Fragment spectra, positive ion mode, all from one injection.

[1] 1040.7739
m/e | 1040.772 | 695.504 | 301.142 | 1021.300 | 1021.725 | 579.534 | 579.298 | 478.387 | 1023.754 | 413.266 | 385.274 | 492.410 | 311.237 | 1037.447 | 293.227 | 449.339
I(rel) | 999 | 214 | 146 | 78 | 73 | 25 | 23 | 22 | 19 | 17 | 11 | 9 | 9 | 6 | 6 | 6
ann | C67H103NNaO6+ precursor | - | C16H22NaO4+ | - | - | - | - | C27H53NNaO4+ | - | C24H38NaO4+ | - | - | C22H31O+ | - | - | -
Assignment: Ion formula probably C67H103NNaO6+. This ion alone may not settle the call. (p = 0.78). Observed at 9.6 min.

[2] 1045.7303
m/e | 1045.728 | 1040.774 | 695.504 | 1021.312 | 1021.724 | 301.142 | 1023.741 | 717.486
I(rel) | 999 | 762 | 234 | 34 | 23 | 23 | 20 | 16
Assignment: Ion formula probably C69H98NaO6+. Observed at 9.7 min.

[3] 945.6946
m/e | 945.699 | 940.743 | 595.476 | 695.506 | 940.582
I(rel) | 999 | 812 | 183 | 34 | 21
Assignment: The ion is C61H94NaO6+. This ion alone may not settle the call. Observed at 9.7 min.

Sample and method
Organism or sample type: Mus musculus
Run details: time: 1 year old; genotype: Abca1/Abcg1 double knockout, rod specific; material: retinal tissue
Study: Metabolomics Workbench ST000682 - GNPS - Retinal tissue knockout to study efflux of cholesterol (AGCA1/G1 double KO - TY and LysM cre) - part II
